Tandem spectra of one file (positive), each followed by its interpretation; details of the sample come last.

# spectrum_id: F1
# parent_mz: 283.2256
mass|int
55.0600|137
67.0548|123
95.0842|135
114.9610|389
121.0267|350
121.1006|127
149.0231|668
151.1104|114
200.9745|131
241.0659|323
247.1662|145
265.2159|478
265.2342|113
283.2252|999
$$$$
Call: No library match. No confident formula. By mass alone: 121.1006 C9H13+, 67.0548 C5H7+. Retention time: 0.9 min.

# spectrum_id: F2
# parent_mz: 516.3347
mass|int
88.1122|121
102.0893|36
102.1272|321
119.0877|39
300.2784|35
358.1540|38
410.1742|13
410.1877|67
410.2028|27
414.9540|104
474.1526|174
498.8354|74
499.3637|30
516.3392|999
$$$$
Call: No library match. No confident formula. By mass alone: 102.1272 C6H16N+, 88.1122 C5H14N+. Retention time: 0.8 min.

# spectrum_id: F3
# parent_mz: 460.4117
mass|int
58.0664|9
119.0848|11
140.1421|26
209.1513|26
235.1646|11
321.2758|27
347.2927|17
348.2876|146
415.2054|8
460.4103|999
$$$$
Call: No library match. No confident formula. By mass alone: 140.1421 C9H18N+, 119.0848 C9H11+. Retention time: 1.0 min.

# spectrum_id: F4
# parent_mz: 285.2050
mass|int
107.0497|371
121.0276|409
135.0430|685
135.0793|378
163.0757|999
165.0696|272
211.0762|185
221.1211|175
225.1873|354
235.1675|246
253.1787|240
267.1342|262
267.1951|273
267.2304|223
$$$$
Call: Ion formula probably C16H29O4+. This scan alone may not settle the call. Retention time: 0.9 min.

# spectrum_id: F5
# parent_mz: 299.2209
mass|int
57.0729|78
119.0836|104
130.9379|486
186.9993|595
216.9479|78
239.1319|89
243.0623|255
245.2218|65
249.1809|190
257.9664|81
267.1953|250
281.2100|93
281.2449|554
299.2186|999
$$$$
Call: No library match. No confident formula. Mass differences fit H2O to 281.2100. Retention time: 1.0 min.

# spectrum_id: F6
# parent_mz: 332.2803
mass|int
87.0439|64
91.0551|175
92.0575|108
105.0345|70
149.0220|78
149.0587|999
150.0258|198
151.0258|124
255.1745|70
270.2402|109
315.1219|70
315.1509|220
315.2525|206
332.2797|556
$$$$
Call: Ion formula probably C18H38NO4+. This spectrum alone may not be enough to confirm it. Retention time: 1.0 min.

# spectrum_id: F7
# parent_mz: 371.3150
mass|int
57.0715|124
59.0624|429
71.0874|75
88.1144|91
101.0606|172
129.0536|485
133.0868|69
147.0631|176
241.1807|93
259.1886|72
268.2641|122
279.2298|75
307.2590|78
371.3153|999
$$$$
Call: Ion formula probably C22H43O4+. This scan alone may not settle the call. Retention time: 1.1 min.

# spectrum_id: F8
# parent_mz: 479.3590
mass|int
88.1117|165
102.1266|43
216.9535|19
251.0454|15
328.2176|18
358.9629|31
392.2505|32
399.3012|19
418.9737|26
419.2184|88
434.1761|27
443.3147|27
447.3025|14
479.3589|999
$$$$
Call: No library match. No confident formula. By mass alone: 102.1266 C6H16N+, 88.1117 C5H14N+. Retention time: 0.9 min.

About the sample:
Sample origin: Homo sapiens
Time: 24 h
Medium: delipidated serum DMEM
Treatment: oleic acid
Dose: 200 uM
Material: cells
Method: QTOF positive mode
Strain: Huh7 Lok cell line
Genotype: non-target control
Dataset: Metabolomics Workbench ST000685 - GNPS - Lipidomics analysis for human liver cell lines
